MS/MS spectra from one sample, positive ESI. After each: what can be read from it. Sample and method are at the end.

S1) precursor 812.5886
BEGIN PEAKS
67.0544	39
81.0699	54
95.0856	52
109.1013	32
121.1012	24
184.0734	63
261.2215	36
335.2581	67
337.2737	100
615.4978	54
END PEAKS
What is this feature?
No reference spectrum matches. No formula scored well. Small ions: 121.1012 C9H13+, 109.1013 C8H13+, 95.0856 C7H11+, 81.0699 C6H9+, 67.0544 C5H7+. tR 9.1 min.

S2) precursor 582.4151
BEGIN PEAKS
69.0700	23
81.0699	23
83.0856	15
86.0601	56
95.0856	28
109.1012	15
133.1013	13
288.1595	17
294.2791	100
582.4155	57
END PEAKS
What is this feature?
Ion formula probably C36H56NO5+. tR 9.1 min.

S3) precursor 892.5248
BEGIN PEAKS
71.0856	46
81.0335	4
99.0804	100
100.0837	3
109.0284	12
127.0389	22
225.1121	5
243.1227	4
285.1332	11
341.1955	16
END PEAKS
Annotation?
Ion formula probably C44H78NO17+. tR 9.1 min.

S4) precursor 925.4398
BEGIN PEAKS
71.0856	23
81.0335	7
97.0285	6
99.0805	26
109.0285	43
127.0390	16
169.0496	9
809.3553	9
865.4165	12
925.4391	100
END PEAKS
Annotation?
Ion C44H70NaO19+, likely [M+Na]+ of C44H70O19; structure open. tR 9.1 min.

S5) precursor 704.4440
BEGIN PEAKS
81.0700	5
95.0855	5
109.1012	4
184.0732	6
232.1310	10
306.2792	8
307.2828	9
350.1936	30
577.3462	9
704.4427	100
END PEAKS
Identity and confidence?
[M+Na]+ of C36H63N3O9; a weak lead is Enniatin A2, CCC(C)C1C(=O)OC(C(C)C)C(=O)N(C)C(C(C)CC)C(=O)OC(C(C)C)C(=O)N(C)C(CC(C)C)C(=O)OC(C(C)C)C(=O)N1C or something close to it. Class: Peptidomimetics. This scan alone may not settle the call. tR 9.1 min.

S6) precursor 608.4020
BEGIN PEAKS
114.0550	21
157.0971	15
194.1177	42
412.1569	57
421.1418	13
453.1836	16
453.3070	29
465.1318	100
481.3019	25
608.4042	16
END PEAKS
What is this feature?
Ion C31H54N5O7+, likely [M+H]+ of C31H53N5O7; structure open. Much of the strong signal is not assigned to this ion. tR 9.1 min.

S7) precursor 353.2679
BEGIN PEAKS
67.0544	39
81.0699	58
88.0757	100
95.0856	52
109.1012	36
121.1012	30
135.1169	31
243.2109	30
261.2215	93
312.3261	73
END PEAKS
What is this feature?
The ion is C21H37O4+. tR 9.1 min.

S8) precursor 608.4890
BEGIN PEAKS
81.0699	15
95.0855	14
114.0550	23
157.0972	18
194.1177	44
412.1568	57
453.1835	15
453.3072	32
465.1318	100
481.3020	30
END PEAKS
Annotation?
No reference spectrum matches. No formula scored well. Small ions: 157.0972 C7H13N2O2+, 114.0550 C5H8NO2+, 95.0855 C7H11+, 81.0699 C6H9+. tR 9.1 min.

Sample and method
Mass spectrometer: Q Exactive
Study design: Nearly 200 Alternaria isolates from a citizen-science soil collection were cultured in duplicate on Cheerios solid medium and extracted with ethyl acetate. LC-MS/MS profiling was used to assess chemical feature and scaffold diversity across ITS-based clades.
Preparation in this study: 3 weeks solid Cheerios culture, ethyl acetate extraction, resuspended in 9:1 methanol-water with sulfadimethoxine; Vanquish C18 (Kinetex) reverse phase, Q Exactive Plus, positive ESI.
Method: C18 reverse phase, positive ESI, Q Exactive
Run type: pooled QC
Study: Chemical and Genetic Fungal Diversity
